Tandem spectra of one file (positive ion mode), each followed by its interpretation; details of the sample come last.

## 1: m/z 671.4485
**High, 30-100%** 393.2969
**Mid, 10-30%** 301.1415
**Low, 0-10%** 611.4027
Ion formula probably C38H64NaO8+. A better scan would help confirm this. RT = 3.4 min

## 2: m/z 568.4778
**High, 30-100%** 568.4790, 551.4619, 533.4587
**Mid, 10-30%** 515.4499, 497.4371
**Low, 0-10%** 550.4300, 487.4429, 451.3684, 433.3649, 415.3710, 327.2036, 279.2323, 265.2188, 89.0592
The ion is C30H66NO8+. A better scan would help confirm this. RT = 3.4 min

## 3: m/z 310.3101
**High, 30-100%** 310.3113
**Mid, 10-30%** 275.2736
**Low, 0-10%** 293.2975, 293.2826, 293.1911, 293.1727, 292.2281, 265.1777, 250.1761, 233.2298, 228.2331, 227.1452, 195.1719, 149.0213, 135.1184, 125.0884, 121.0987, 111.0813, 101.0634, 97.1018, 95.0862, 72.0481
Ion formula probably C20H40NO+. RT = 3.6 min

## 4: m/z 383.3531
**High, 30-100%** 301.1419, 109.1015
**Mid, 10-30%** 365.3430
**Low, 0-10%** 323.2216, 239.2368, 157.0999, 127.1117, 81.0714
Ion formula probably C24H47O3+. RT = 3.6 min

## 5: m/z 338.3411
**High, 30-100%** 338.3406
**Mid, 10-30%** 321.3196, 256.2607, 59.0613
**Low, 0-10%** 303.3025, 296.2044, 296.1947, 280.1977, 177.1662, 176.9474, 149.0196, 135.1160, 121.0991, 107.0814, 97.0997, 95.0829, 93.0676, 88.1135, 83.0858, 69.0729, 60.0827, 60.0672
Losses from the precursor: H2O + NH3 to 303.3025. Fragments with one fitting formula: 135.1160 C10H15+, 83.0858 C6H11+, 59.0613 C2H7N2+. No formula scored well. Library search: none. RT = 3.7 min

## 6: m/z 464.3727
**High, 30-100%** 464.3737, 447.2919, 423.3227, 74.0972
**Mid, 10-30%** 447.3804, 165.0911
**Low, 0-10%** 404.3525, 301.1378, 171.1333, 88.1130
Likely siloxane background ion. A better scan would help confirm this. RT = 3.7 min

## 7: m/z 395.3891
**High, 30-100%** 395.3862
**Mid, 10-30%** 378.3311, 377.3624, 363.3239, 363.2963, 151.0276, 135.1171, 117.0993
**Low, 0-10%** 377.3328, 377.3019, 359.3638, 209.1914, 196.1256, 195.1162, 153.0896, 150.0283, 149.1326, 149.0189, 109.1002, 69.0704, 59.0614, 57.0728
Ion formula probably C26H51O2+. This ion alone may not settle the call. RT = 3.7 min

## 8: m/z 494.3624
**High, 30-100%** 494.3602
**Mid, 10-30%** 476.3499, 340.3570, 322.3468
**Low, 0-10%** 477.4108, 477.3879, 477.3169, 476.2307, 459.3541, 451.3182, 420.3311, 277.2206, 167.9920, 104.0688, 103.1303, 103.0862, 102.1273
Probably LPE O-20:1, C25H52NO6P, as [M+H]+. A better scan would help confirm this. RT = 3.8 min.
Peak formulas, by exact mass: 494.3602 = precursor; 476.3499 = C25H51NO5P+ (H2O lost); 451.3182 = C23H48O6P+ (C2H5N lost); 340.3570 = C22H46NO+ (C3H7O5P lost); 322.3468 = C22H44N+ (C3H9O6P lost); 102.1273 = C6H16N+

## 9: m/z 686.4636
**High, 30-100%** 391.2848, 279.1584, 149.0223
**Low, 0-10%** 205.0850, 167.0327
Ion formula probably C40H64NO8+. This ion alone may not settle the call. RT = 3.9 min.
Peak formulas, by exact mass: 391.2848 = C24H39O4+; 279.1584 = C16H23O4+; 205.0850 = C12H13O3+; 167.0327 = C8H7O4+; 149.0223 = C8H5O3+

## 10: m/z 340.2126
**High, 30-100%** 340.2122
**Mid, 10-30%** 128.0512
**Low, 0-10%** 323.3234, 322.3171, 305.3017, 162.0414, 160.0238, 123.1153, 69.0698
Ion formula probably C18H30NO5+. The call may need more than this one scan. RT = 3.9 min

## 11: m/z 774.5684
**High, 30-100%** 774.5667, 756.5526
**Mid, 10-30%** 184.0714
Tentatively the lipid PC 34:2;O (C42H80NO9P, [M+H]+). A better scan would help confirm this. RT = 4.0 min.
Peak formulas, by exact mass: 774.5667 = precursor; 756.5526 = C42H79NO8P+ (H2O lost); 184.0714 = C9H12O4+•

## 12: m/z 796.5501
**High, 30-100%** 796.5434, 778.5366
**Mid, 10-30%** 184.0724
Ion formula probably C44H79NO9P+. RT = 4.0 min.
Peak formulas, by exact mass: 796.5434 = precursor; 778.5366 = C44H77NO8P+ (H2O lost); 184.0724 = C5H15NO4P+

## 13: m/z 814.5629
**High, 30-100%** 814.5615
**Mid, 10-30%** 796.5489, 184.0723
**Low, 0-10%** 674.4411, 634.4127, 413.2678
Ion formula probably C44H81NO10P+. RT = 4.1 min.
Peak formulas, by exact mass: 814.5615 = precursor; 796.5489 = C44H79NO9P+ (H2O lost); 674.4411 = C35H65NO9P+ (C9H16O lost); 184.0723 = C5H15NO4P+

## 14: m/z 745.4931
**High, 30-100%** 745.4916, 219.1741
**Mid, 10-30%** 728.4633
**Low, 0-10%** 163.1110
[M+NH4]+ of C44H61N3O6; best candidate, uncertain: CC(C)(C)c1cc(Cn2c(=O)n(Cc3cc(C(C)(C)C)c(O)c(C(C)(C)C)c3)c(=O)n(Cc3cc(C(C)(C)C)c(O)c(C(C)(C)C)c3)c2=O)ccc1O. RT = 4.2 min.
Peak formulas, by exact mass: 745.4916 = precursor; 728.4633 = C44H62N3O6+ (NH3 lost); 219.1741 = C15H23O+; 163.1110 = C11H15O+
Candidates for C44H61N3O6 [M+NH4]+, with the chance of each: CC(C)(C)c1cc(Cn2c(=O)n(Cc3cc(C(C)(C)C)c(O)c(C(C)(C)C)c3)c(=O)n(Cc3cc(C(C)(C)C)c(O)c(C(C)(C)C)c3)c2=O)ccc1O, p=0.67; not listed, p=0.33

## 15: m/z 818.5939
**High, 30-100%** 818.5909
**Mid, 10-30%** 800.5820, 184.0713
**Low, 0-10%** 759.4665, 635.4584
C44H85NO10P+; most likely C44H84NO10P as [M+H]+. No structure assigned. Class: Glycerophospholipids. A better scan would help confirm this. RT = 4.2 min.
Peak formulas, by exact mass: 818.5909 = precursor; 800.5820 = C44H83NO9P+ (H2O lost)

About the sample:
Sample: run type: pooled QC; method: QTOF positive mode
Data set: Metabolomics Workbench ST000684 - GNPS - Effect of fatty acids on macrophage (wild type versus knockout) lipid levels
